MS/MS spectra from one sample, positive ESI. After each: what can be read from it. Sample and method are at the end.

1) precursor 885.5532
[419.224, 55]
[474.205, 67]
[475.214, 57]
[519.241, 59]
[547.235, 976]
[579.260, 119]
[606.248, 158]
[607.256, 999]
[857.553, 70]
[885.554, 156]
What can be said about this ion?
Tentatively Pheophytin-b, C=Cc1c(C)c2cc3nc(c4c5[nH]c(cc6nc(cc1[nH]2)C(C=O)=C6CC)c(C)c5C(=O)C4C(=O)OC)C(CCC(=O)OCC=C(C)CCCC(C)CCCC(C)CCCC(C)C)C3C or a related isomer (C55H72N4O6, [M+H]+). It comes off at 14.6 min.
Structure candidates for C55H72N4O6 [M+H]+, most likely first: 0.65 Pheophytin-b, C=Cc1c(C)c2cc3nc(c4c5[nH]c(cc6nc(cc1[nH]2)C(C=O)=C6CC)c(C)c5C(=O)C4C(=O)OC)C(CCC(=O)OCC=C(C)CCCC(C)CCCC(C)CCCC(C)C)C3C; 0.35 other
Annotated peaks: 885.554: C55H73N4O6+ (precursor); 607.256: C35H35N4O6+; 606.248: C35H34N4O6+•; 579.260: C34H35N4O5+; 547.235: C33H31N4O4+; 475.214: C30H27N4O2+; 419.224: C28H27N4+

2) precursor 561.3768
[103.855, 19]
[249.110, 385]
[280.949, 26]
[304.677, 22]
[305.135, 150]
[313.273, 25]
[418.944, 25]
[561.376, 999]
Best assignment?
Ion formula probably C31H54NaO7+. It comes off at 14.7 min.
Annotated peaks: 561.376: C31H54NaO7+ (precursor); 313.273: C19H37O3+; 305.135: C15H22NaO5+; 249.110: C12H18NaO4+

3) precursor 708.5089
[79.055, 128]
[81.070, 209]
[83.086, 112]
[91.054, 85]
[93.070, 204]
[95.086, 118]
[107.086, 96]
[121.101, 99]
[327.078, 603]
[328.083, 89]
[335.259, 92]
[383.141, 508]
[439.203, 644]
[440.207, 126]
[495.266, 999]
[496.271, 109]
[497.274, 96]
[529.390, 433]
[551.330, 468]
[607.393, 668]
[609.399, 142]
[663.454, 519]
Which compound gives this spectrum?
Small ions: 121.101 C9H13+, 107.086 C8H11+, 95.086 C7H11+, 93.070 C7H9+, 91.054 C7H7+, 83.086 C6H11+, 81.070 C6H9+, 79.055 C6H7+. It comes off at 14.5 min.

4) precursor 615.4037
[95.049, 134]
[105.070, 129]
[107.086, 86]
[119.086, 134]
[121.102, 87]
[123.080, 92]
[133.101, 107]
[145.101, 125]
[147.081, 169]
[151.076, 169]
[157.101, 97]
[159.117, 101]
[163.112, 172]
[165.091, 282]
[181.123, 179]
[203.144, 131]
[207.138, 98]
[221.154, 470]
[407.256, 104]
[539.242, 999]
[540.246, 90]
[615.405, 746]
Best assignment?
Small ions: 165.091 C10H13O2+, 163.112 C11H15O+, 159.117 C12H15+, 157.101 C12H13+, 151.076 C9H11O2+, 145.101 C11H13+, 133.101 C10H13+, 123.080 C8H11O+, 121.102 C9H13+, 119.086 C9H11+, 107.086 C8H11+, 105.070 C8H9+, 95.049 C6H7O+. It comes off at 14.7 min.

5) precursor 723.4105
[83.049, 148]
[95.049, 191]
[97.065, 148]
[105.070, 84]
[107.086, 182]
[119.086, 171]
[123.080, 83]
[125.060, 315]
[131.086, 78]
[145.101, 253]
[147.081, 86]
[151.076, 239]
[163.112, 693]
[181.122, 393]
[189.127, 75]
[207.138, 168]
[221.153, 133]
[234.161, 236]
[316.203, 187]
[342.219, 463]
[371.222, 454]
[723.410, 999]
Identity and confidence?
Tentative formulas, best first: C42H59O10+ 0.87. The first would be C42H58O10 as [M+H]+. Assuming C42H59O10+: fragment formulas: 371.222 C23H31O4+, 221.153 C14H21O2+, 207.138 C13H19O2+, 189.127 C13H17O+, 181.122 C11H17O2+, 163.112 C11H15O+, 151.076 C9H11O2+, 147.081 C10H11O+, 145.101 C11H13+, 131.086 C10H11+, 125.060 C7H9O2+, 123.080 C8H11O+, 119.086 C9H11+, 107.086 C8H11+, 105.070 C8H9+, 97.065 C6H9O+, 95.049 C6H7O+, 83.049 C5H7O+. It comes off at 14.8 min.

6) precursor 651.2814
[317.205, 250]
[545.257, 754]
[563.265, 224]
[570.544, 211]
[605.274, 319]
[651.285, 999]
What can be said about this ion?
Ion formula probably C37H39N4O7+. It comes off at 15.0 min.
Structure candidates for C37H38N4O7 [M+H]+, most likely first: 0.12 C=CC1=C(C)C2=NC1=CC1=NC(=C(CC)C1=CO)C=C1N=C3C(=C1C)C(=O)C(OC)(C(=O)OC)C3=C1NC(=C2)C(C)C1CCC(=O)OC; 0.88 other
Annotated peaks: 651.285: C37H39N4O7+ (precursor); 605.274: C36H37N4O5+ loss of CH2O2; 563.265: C34H35N4O4+ loss of C3H4O3; 545.257: C36H35NO4+•

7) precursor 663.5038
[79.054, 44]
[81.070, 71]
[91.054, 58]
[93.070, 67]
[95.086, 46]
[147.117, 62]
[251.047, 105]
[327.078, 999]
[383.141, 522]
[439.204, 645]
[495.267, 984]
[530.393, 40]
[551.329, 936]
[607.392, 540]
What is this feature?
Small ions: 147.117 C11H15+, 93.070 C7H9+, 91.054 C7H7+, 81.070 C6H9+. It comes off at 14.6 min.

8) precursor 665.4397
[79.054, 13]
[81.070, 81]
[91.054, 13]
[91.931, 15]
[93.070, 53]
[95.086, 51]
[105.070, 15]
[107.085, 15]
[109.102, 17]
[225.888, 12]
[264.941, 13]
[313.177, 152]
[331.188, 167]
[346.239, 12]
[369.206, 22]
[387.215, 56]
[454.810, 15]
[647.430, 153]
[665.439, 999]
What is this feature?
Precursor loses H2O to 647.430. Small ions: 109.102 C8H13+, 107.085 C8H11+, 105.070 C8H9+, 95.086 C7H11+, 93.070 C7H9+, 91.054 C7H7+, 81.070 C6H9+, 79.054 C6H7+. It comes off at 14.8 min.

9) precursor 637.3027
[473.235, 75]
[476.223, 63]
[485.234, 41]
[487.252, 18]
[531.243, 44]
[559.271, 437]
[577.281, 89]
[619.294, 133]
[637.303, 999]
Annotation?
Precursor loses H2O to 619.294, C2H4O2 to 577.281. Tentative formulas, best first: C37H41N4O6+ 0.17. It comes off at 14.6 min.

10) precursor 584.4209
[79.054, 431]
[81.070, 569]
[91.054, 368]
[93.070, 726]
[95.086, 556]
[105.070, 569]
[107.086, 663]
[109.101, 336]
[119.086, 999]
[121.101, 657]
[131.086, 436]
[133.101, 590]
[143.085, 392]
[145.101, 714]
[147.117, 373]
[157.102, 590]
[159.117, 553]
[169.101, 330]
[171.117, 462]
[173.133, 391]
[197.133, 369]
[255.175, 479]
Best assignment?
Small ions: 173.133 C13H17+, 171.117 C13H15+, 169.101 C13H13+, 159.117 C12H15+, 157.102 C12H13+, 147.117 C11H15+, 145.101 C11H13+, 143.085 C11H11+, 133.101 C10H13+, 131.086 C10H11+, 121.101 C9H13+, 119.086 C9H11+, 109.101 C8H13+, 107.086 C8H11+, 105.070 C8H9+, 95.086 C7H11+, 93.070 C7H9+, 91.054 C7H7+, 81.070 C6H9+, 79.054 C6H7+. Often a marker: 91.054 (benzyl or tropylium); isomers are possible. Tentative formulas, best first: C38H54N3O2+ 0.29. It comes off at 14.5 min.

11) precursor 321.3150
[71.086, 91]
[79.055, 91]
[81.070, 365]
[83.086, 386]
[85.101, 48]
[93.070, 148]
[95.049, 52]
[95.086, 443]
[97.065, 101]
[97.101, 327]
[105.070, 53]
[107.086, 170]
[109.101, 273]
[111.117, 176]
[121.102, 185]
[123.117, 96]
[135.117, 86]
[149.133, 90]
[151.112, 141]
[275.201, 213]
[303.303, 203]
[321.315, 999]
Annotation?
Ion C22H41O+, likely [M+H-H2O]+ of C22H42O2; structure open. It comes off at 14.4 min.
Annotated peaks: 321.315: C22H41O+ (precursor); 151.112: C10H15O+; 149.133: C11H17+; 135.117: C10H15+; 123.117: C9H15+; 121.102: C9H13+; 111.117: C8H15+; 109.101: C8H13+; 107.086: C8H11+; 105.070: C8H9+; 97.101: C7H13+; 97.065: C6H9O+; 95.086: C7H11+; 95.049: C6H7O+; 93.070: C7H9+; 85.101: C6H13+; 83.086: C6H11+; 81.070: C6H9+; 79.055: C6H7+; 71.086: C5H11+

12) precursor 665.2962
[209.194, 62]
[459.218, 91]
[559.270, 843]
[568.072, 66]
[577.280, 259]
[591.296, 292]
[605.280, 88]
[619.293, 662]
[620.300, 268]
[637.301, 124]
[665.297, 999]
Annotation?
Precursor loses CO to 637.301, CH2O2 to 619.293, C2H2O3 to 591.296. Tentative formulas, best first: C37H45O11+ 0.71; C25H49N2O18+ 0.15; C32H50NaO11S+ 0.10. The first would be C37H44O11 as [M+H]+. Assuming C37H45O11+: assigned ions: 637.301 C36H45O10+, 619.293 C36H43O9+, 591.296 C35H43O8+, 577.280 C34H41O8+, 559.270 C34H39O7+, 459.218 C29H31O5+. It comes off at 15.2 min.

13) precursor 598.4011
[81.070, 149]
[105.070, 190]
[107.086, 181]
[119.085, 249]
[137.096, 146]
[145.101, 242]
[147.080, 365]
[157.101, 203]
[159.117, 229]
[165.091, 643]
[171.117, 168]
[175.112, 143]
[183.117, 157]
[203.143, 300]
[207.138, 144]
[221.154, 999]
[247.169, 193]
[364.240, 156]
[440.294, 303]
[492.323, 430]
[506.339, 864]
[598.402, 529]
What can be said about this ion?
Small ions: 171.117 C13H15+, 165.091 C10H13O2+, 159.117 C12H15+, 157.101 C12H13+, 145.101 C11H13+, 137.096 C9H13O+, 119.085 C9H11+, 107.086 C8H11+, 105.070 C8H9+, 81.070 C6H9+. Tentative formulas, best first: C36H57NO4P+ 0.11. It comes off at 14.7 min.

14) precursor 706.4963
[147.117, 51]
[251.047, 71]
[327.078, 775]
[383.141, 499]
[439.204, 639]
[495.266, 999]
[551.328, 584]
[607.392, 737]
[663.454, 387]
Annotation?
Small ions: 147.117 C11H15+. Tentative formulas, best first: C44H69NO4P+ 0.19. It comes off at 14.5 min.

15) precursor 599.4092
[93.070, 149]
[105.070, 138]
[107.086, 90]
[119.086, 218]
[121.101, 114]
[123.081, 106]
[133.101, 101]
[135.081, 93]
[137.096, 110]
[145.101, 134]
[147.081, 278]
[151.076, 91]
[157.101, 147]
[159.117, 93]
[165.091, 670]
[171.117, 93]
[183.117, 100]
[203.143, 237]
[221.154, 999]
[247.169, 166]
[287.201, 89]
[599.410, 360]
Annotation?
Ion formula probably C40H55O4+. It comes off at 14.7 min.
Annotated peaks: 599.410: C40H55O4+ (precursor); 287.201: C19H27O2+; 247.169: C16H23O2+; 221.154: C14H21O2+; 203.143: C14H19O+; 183.117: C14H15+; 171.117: C13H15+; 165.091: C10H13O2+; 159.117: C12H15+; 157.101: C12H13+; 151.076: C9H11O2+; 147.081: C10H11O+; 145.101: C11H13+; 137.096: C9H13O+; 135.081: C9H11O+; 133.101: C10H13+; 123.081: C8H11O+; 121.101: C9H13+; 119.086: C9H11+; 107.086: C8H11+; 105.070: C8H9+; 93.070: C7H9+

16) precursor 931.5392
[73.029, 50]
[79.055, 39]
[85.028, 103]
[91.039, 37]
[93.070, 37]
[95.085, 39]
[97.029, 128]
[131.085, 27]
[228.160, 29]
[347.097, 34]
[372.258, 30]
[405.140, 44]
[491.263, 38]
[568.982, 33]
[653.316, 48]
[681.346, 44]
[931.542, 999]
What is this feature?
Small ions: 97.029 C5H5O2+, 95.085 C7H11+, 93.070 C7H9+, 91.039 C3H7O3+, 85.028 C4H5O2+, 79.055 C6H7+, 73.029 C3H5O2+. It comes off at 15.0 min.

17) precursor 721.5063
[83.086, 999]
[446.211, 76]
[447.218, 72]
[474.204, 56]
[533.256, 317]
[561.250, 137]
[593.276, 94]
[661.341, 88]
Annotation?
Ion formula probably C44H70N2O4P+. Another ion of the same compound would help confirm this. It comes off at 14.6 min.
Annotated peaks: 83.086: C6H11+

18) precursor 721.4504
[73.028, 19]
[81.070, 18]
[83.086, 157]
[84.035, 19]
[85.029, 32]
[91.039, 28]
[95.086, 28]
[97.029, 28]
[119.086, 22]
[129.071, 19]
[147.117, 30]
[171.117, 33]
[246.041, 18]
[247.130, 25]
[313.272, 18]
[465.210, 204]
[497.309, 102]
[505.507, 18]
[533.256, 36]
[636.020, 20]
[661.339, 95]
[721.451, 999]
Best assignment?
Small ions: 171.117 C13H15+, 147.117 C11H15+, 129.071 C10H9+, 119.086 C9H11+, 97.029 C5H5O2+, 95.086 C7H11+, 91.039 C3H7O3+, 85.029 C4H5O2+, 83.086 C6H11+, 81.070 C6H9+, 73.028 C3H5O2+. It comes off at 14.7 min.

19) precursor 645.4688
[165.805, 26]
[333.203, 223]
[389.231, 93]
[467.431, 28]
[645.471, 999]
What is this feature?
Ion formula probably C37H66NaO7+. It comes off at 15.2 min.
Structure candidates for C37H66O7 [M+Na]+, most likely first: 0.26 Bullatacin, CCCCCCCCCCC(O)C1CCC(C2CCC(C(O)CCCCCCCCCCC(O)CC3=CC(C)OC3=O)O2)O1; 0.74 other
Annotated peaks: 645.471: C37H66NaO7+ (precursor); 389.231: C21H34NaO5+; 333.203: C18H30NaO4+

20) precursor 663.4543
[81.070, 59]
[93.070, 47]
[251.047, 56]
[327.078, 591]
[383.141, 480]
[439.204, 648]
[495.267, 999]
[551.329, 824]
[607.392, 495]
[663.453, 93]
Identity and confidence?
Precursor loses C4H8 to 607.392. Tentative formulas, best first: C42H64O4P+ 0.57. The first would be C42H63O4P as [M+H]+. Assuming C42H64O4P+: fragments: 607.392 C38H56O4P+, 551.329 C34H48O4P+, 495.267 C30H40O4P+, 439.204 C26H32O4P+, 383.141 C22H24O4P+, 327.078 C18H16O4P+, 251.047 C12H12O4P+, 93.070 C7H9+, 81.070 C6H9+. It comes off at 14.6 min.

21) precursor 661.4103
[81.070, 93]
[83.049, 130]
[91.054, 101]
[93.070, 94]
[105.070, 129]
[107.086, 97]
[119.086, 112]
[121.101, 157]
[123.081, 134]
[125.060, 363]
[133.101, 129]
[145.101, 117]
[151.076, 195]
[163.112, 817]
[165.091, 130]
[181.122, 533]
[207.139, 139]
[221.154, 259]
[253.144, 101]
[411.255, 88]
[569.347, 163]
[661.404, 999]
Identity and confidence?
Tentative formulas, best first: C41H57O7+ 0.74. The first would be C41H56O7 as [M+H]+. Assuming C41H57O7+: main product ions: 569.347 C34H49O7+, 411.255 C26H35O4+, 253.144 C14H21O4+, 221.154 C14H21O2+, 207.139 C13H19O2+, 181.122 C11H17O2+, 165.091 C10H13O2+, 163.112 C11H15O+, 151.076 C9H11O2+, 145.101 C11H13+, 133.101 C10H13+, 125.060 C7H9O2+, 123.081 C8H11O+, 121.101 C9H13+, 119.086 C9H11+, 107.086 C8H11+, 105.070 C8H9+, 93.070 C7H9+, 91.054 C7H7+, 83.049 C5H7O+, 81.070 C6H9+. It comes off at 14.9 min.

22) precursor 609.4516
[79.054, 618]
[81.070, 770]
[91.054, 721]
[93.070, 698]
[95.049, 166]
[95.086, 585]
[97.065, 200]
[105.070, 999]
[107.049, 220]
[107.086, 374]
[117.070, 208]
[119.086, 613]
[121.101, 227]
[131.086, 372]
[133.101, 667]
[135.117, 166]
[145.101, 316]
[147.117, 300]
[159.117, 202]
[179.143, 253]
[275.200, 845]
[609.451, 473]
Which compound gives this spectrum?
Ion formula probably C39H61O5+. It comes off at 14.5 min.
Annotated peaks: 609.451: C39H61O5+ (precursor); 275.200: C18H27O2+; 179.143: C12H19O+; 159.117: C12H15+; 147.117: C11H15+; 145.101: C11H13+; 135.117: C10H15+; 133.101: C10H13+; 131.086: C10H11+; 121.101: C9H13+; 119.086: C9H11+; 117.070: C9H9+; 107.086: C8H11+; 107.049: C7H7O+; 105.070: C8H9+; 97.065: C6H9O+; 95.086: C7H11+; 95.049: C6H7O+; 93.070: C7H9+; 91.054: C7H7+; 81.070: C6H9+; 79.054: C6H7+

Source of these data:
Organism or sample type: Solanum lycopersicum
Acquired on: Q Exactive
Preparation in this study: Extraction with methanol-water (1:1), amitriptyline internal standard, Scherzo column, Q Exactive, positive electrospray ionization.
This injection: method: Scherzo column, positive ESI, Q Exactive; time: 2 days post planting; extract: methanol-water (1:1); material: Seedling
Project: Tomato Endophyte Positive Mode
Tags: Tomato, Endophyte
